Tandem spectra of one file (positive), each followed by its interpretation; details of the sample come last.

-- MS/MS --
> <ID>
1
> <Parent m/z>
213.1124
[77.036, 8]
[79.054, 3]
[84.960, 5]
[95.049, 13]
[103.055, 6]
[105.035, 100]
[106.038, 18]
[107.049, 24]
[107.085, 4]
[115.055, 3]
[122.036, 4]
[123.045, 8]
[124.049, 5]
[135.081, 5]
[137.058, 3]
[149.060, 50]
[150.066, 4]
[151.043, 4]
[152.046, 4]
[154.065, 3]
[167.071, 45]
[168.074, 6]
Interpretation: Likely formula C11H16O4 ([M+H]+, ion C11H17O4+). Retention 147 s.
Structure candidates for C11H16O4 [M+H]+, most likely first: 11% 4-(3-hydroxypropyl)-2,6-dimethoxyphenol, COc1cc(CCCO)cc(OC)c1O; 4% 2-[2-hydroxyethoxy(phenyl)methoxy]ethanol, OCCOC(OCCO)c1ccccc1; 85% something else
Peaks: m/z 95.049 C6H7O+; m/z 103.055 C8H7+; m/z 105.035 C7H5O+; m/z 107.049 C7H7O+; m/z 123.045 C7H7O2+ (loss of C4H10O2); m/z 135.081 C9H11O+ (loss of C2H6O3); m/z 149.060 C9H9O2+ (loss of C2H8O2); m/z 167.071 C9H11O3+ (loss of C2H6O)

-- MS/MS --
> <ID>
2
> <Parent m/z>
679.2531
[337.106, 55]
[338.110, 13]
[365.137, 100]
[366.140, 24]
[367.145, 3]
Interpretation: Candidate ion formulas, none certain: C38H40NaO10+ (97% of fragment height). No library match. Retention 148 s.

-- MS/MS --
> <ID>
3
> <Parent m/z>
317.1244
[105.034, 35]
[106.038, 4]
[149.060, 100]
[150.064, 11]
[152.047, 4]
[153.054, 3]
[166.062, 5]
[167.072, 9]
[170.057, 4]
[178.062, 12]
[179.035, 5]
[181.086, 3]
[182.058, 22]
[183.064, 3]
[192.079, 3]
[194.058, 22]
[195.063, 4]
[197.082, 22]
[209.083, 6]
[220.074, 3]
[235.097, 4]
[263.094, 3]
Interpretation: Likely formula C14H20O8 ([M+H]+, ion C14H21O8+). A better scan would help confirm this. Retention 151 s.
Peaks: m/z 105.034 C7H5O+; m/z 149.060 C9H9O2+; m/z 167.072 C9H11O3+; m/z 197.082 C10H13O4+; m/z 209.083 C11H13O4+; m/z 235.097 C13H15O4+ (loss of CH6O4)

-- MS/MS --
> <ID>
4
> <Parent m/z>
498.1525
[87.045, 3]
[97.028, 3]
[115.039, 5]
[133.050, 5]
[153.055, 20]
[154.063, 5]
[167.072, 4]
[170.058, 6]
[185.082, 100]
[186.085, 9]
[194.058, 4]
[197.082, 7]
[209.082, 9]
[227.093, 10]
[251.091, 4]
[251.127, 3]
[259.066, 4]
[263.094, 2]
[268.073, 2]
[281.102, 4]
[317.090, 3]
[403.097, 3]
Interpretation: Best ion formula, uncertain: C19H29N3NaO9S+. This ion alone may not settle the call. Retention 151 s.
Peaks: m/z 115.039 C5H7O3+; m/z 133.050 C5H9O4+; m/z 153.055 C8H9O3+; m/z 154.063 C9H9NNa+; m/z 170.058 C9H9NNaO+; m/z 185.082 C9H13O4+; m/z 197.082 C10H13O4+; m/z 209.082 C11H13O4+; m/z 227.093 C11H15O5+

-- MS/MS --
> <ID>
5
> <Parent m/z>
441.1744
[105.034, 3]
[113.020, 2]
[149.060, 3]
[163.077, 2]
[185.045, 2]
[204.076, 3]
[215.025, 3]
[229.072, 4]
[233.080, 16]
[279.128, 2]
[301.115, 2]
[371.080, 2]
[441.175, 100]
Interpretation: No confident formula. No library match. Retention 154 s.

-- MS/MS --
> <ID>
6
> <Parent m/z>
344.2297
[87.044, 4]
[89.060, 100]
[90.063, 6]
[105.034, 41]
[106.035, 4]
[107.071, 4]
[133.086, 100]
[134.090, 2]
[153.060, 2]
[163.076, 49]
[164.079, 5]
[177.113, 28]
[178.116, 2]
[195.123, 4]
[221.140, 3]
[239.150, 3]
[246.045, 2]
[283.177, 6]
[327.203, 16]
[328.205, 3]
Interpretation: [M+NH4]+ of C14H30O8, probably heptaethylene glycol, OCCOCCOCCOCCOCCOCCOCCO. Likely class: Organooxygen compounds. Retention 156 s.
Structure candidates for C14H30O8 [M+NH4]+, most likely first: 87% heptaethylene glycol, OCCOCCOCCOCCOCCOCCOCCO; 13% something else
Peaks: m/z 87.044 C4H7O2+; m/z 89.060 C4H9O2+ from *CCOCCO; m/z 105.034 C7H5O+; m/z 107.071 C4H11O3+ from *OCCOCCO; m/z 133.086 C6H13O3+ from *CCOCCOCCO; m/z 163.076 C10H11O2+; m/z 177.113 C8H17O4+ from *CCOCCOCCOCCO; m/z 283.177 C12H27O7+ from *OCCOCCOCCOCCOCCOCCO; m/z 327.203 C14H31O8+ (loss of NH3)

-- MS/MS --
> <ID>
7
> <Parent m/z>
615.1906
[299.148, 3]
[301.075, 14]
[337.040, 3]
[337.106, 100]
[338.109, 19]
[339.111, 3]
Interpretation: No confident formula. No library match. Retention 161 s.

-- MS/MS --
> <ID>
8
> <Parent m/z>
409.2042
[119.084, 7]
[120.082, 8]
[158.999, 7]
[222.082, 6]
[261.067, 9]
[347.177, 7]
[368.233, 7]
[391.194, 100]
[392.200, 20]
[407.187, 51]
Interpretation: Neutral losses: H2O to 391.194. By mass alone: 120.082 C8H10N+. No confident formula. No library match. Retention 163 s.

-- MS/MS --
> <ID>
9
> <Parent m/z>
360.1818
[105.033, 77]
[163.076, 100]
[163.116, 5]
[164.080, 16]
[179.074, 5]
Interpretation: Tentatively Di(propylene glycol) dibenzoate, CC(COCC(C)OC(=O)c1ccccc1)OC(=O)c1ccccc1 (C20H22O5, [M+NH4]+). Likely class: Benzene and substituted derivatives. Retention 167 s.
Structure candidates for C20H22O5 [M+NH4]+, most likely first: 63% Di(propylene glycol) dibenzoate, CC(COCC(C)OC(=O)c1ccccc1)OC(=O)c1ccccc1; 14% 2-(2-benzoyloxypropoxy)propyl benzoate, CC(COC(=O)c1ccccc1)OCC(C)OC(=O)c1ccccc1; 6% 2-(1-benzoyloxypropan-2-yloxy)propyl benzoate, CC(COC(=O)c1ccccc1)OC(C)COC(=O)c1ccccc1; 4% 3-(3-benzoyloxypropoxy)propyl benzoate, O=C(OCCCOCCCOC(=O)c1ccccc1)c1ccccc1; 13% something else
Peaks: m/z 105.033 C7H5O+; m/z 163.076 C10H11O2+

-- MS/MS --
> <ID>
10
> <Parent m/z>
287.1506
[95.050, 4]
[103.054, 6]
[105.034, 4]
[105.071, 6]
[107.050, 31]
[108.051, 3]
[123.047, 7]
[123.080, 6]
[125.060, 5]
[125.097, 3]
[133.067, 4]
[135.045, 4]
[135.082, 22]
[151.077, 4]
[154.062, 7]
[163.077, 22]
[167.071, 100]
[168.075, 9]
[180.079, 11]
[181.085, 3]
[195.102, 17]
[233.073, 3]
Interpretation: Tentatively COc1cc(CCCO)cc(OC)c1OC(CO)CO (C14H22O6, [M+H]+). Retention 169 s.
Structure candidates for C14H22O6 [M+H]+, most likely first: 63% COc1cc(CCCO)cc(OC)c1OC(CO)CO; 37% something else
Peaks: m/z 95.050 C6H7O+; m/z 103.054 C8H7+; m/z 105.034 C7H5O+; m/z 105.071 C8H9+; m/z 107.050 C7H7O+; m/z 123.080 C8H11O+; m/z 125.060 C7H9O2+; m/z 135.082 C9H11O+; m/z 167.071 C9H11O3+; m/z 195.102 C11H15O3+ (loss of C3H8O3)

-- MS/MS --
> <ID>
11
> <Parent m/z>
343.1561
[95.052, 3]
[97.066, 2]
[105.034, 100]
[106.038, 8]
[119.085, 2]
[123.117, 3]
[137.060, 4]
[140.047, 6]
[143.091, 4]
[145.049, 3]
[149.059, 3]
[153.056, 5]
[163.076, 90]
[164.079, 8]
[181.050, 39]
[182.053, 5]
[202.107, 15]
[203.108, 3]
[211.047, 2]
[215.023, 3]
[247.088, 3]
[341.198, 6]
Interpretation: [M+H]+ of C20H22O5; a weak lead is Di(propylene glycol) dibenzoate, CC(COCC(C)OC(=O)c1ccccc1)OC(=O)c1ccccc1 or something close to it. A better scan would help confirm this. Retention 174 s.
Structure candidates for C20H22O5 [M+H]+, most likely first: 28% Di(propylene glycol) dibenzoate, CC(COCC(C)OC(=O)c1ccccc1)OC(=O)c1ccccc1; 17% 2-(2-benzoyloxypropoxy)propyl benzoate, CC(COC(=O)c1ccccc1)OCC(C)OC(=O)c1ccccc1; 9% 3-(3-benzoyloxypropoxy)propyl benzoate, O=C(OCCCOCCCOC(=O)c1ccccc1)c1ccccc1; 46% something else
Peaks: m/z 105.034 C7H5O+; m/z 137.060 C8H9O2+; m/z 153.056 C8H9O3+; m/z 163.076 C10H11O2+; m/z 181.050 C9H9O4+

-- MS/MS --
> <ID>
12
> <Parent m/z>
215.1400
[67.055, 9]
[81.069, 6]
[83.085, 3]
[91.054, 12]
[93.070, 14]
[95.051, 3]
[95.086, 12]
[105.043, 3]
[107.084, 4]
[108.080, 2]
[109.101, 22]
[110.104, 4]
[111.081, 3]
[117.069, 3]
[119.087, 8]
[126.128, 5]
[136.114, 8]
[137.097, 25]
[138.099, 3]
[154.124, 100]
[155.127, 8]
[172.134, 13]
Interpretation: Best ion formula, uncertain: C10H19N2O3+. Retention 175 s.
Structure candidates for C10H18N2O3 [M+H]+, most likely first: 23% 2-[1-[(carbamoylamino)methyl]cyclohexyl]acetic acid, NC(=O)NCC1(CC(=O)O)CCCCC1; 77% something else
Peaks: m/z 67.055 C5H7+; m/z 81.069 C6H9+; m/z 91.054 C7H7+; m/z 93.070 C7H9+; m/z 95.086 C7H11+; m/z 109.101 C8H13+; m/z 119.087 C9H11+ (loss of CH8N2O3); m/z 126.128 C8H16N+ (loss of C2H3NO3); m/z 137.097 C9H13O+ (loss of CH6N2O2); m/z 154.124 C9H16NO+ (loss of CH3NO2); m/z 172.134 C9H18NO2+ (loss of HNCO)

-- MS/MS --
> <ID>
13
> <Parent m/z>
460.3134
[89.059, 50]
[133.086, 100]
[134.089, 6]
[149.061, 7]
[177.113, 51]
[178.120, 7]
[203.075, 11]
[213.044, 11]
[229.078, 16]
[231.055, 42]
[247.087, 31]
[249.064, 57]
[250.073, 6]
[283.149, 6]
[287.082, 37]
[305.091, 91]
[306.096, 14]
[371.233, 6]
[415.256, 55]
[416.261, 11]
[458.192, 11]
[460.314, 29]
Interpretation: Best ion formula, uncertain: C20H46NO10+. Retention 179 s.

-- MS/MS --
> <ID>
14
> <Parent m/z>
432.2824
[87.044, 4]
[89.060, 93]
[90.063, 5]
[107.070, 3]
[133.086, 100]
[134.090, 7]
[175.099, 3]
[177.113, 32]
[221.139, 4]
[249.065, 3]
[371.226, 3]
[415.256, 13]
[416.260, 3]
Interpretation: [M+NH4]+ of C18H38O10, probably Nonaethylene glycol, OCCOCCOCCOCCOCCOCCOCCOCCOCCO. Likely class: Organooxygen compounds. Retention 180 s.
Structure candidates for C18H38O10 [M+NH4]+, most likely first: 87% Nonaethylene glycol, OCCOCCOCCOCCOCCOCCOCCOCCOCCO; 13% something else
Peaks: m/z 87.044 C4H7O2+; m/z 89.060 C4H9O2+ from *CCOCCO; m/z 133.086 C6H13O3+ from *CCOCCOCCO; m/z 177.113 C8H17O4+ from *CCOCCOCCOCCO; m/z 221.139 C10H21O5+ from *CCOCCOCCOCCOCCO; m/z 415.256 C18H39O10+ (loss of NH3)

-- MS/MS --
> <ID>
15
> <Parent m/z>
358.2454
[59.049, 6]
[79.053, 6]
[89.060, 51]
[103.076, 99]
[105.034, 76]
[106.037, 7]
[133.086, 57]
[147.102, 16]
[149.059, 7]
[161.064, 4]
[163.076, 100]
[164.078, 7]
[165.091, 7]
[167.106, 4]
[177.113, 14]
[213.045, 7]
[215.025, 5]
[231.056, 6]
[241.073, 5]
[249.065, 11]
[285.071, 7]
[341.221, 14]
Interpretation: Tentatively COCCOCCOCCOCCOCCOCCOCCO (C15H32O8, [M+NH4]+). Retention 181 s.
Structure candidates for C15H32O8 [M+NH4]+, most likely first: 64% COCCOCCOCCOCCOCCOCCOCCO; 36% something else
Peaks: m/z 59.049 C3H7O+; m/z 79.053 C6H7+; m/z 89.060 C4H9O2+; m/z 103.076 C5H11O2+; m/z 105.034 C7H5O+; m/z 133.086 C6H13O3+; m/z 147.102 C7H15O3+; m/z 163.076 C10H11O2+; m/z 165.091 C10H13O2+; m/z 167.106 C10H15O2+; m/z 177.113 C8H17O4+

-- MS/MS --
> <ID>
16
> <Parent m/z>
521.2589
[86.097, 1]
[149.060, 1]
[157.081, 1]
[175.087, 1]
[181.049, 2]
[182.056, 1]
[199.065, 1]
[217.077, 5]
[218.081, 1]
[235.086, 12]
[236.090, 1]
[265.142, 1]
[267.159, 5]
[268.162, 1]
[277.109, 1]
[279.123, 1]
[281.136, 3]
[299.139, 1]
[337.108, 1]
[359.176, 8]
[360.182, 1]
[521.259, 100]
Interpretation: Best ion formula, uncertain: C22H42NaO12+. This ion alone may not settle the call. Retention 185 s.

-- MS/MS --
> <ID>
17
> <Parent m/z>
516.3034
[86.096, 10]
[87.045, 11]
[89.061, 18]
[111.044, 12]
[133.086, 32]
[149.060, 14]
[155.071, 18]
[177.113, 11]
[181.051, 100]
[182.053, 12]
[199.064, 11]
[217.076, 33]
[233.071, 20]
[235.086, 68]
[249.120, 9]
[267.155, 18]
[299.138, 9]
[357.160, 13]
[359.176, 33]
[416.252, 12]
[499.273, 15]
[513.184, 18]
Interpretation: Best ion formula, uncertain: C22H46NO12+. A better scan would help confirm this. Retention 185 s.
Peaks: m/z 86.096 C5H12N+; m/z 87.045 C4H7O2+; m/z 89.061 C4H9O2+; m/z 111.044 C6H7O2+; m/z 133.086 C6H13O3+; m/z 149.060 C9H9O2+; m/z 155.071 C8H11O3+; m/z 177.113 C8H17O4+; m/z 181.051 C9H9O4+; m/z 416.252 C17H38NO10+; m/z 499.273 C22H43O12+ (loss of NH3)

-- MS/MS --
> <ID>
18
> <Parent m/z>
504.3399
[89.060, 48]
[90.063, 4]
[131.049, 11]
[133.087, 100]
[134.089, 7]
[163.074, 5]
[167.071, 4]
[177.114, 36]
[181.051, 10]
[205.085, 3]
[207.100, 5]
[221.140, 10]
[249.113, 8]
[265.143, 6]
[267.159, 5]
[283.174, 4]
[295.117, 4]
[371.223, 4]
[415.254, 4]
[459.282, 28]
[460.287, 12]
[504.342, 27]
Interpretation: Best ion formula, uncertain: C22H50NO11+. Retention 187 s.
Peaks: m/z 89.060 C4H9O2+; m/z 131.049 C9H7O+; m/z 133.087 C6H13O3+; m/z 167.071 C9H11O3+; m/z 181.051 C9H9O4+; m/z 207.100 C12H15O3+; m/z 249.113 C14H17O4+; m/z 265.143 C15H21O4+; m/z 267.159 C15H23O4+; m/z 283.174 C12H27O7+; m/z 459.282 C20H43O11+ (loss of C2H7N); m/z 504.342 C22H50NO11+ precursor

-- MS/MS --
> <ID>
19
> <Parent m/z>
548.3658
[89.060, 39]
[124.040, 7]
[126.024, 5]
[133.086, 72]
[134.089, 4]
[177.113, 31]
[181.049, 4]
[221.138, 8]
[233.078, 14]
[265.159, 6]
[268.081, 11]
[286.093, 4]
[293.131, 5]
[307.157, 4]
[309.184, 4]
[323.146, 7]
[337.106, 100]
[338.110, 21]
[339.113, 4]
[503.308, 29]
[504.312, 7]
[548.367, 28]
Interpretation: Likely formula C24H50O12 ([M+NH4]+, ion C24H54NO12+). Likely class: Organooxygen compounds. A better scan would help confirm this. Retention 193 s.
Structure candidates for C24H50O12 [M+NH4]+, most likely first: 11% CCOCCOCCOCCOCCOCCOCCOCCOCCOCCOCCOCCO (in silico); 89% something else
Peaks: m/z 89.060 C4H9O2+; m/z 133.086 C6H13O3+; m/z 177.113 C8H17O4+; m/z 181.049 C9H9O4+; m/z 221.138 C10H21O5+; m/z 265.159 C19H21O+; m/z 503.308 C22H47O12+ (loss of C2H7N); m/z 548.367 C24H54NO12+ precursor

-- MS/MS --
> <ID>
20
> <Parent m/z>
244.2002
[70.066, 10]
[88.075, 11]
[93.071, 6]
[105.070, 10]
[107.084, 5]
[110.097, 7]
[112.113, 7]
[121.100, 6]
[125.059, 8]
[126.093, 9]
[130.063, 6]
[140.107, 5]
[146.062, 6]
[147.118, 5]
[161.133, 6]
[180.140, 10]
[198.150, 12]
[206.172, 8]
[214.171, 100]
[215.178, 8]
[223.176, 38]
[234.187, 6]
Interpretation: By mass alone: 88.075 C4H10NO+. No confident formula. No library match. Retention 194 s.

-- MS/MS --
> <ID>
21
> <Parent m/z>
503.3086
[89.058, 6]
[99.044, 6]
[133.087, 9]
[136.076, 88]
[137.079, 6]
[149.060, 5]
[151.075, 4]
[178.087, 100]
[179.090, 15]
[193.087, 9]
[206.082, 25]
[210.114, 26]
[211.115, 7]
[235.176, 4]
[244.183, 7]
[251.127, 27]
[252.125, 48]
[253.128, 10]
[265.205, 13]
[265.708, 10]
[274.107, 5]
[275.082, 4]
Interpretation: The ion is C22H47O12+. A better scan would help confirm this. Much of the strong signal is not assigned to this ion. Retention 195 s.

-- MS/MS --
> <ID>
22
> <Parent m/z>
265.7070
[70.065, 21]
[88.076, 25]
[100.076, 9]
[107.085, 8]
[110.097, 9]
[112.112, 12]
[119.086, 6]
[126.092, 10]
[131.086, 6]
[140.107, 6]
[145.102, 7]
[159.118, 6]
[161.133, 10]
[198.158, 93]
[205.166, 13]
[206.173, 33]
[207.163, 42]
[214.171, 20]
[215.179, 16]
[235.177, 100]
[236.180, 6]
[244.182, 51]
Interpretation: No confident formula. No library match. Retention 196 s.

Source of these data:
Species: Homo sapiens
Mass spectrometer: maXis
Preparation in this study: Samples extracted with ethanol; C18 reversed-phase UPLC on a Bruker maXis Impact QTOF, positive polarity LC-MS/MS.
Material: feces
Method: C18 RP-UPLC maXis Impact positive mode
Clinical group: healthy late preterm infant
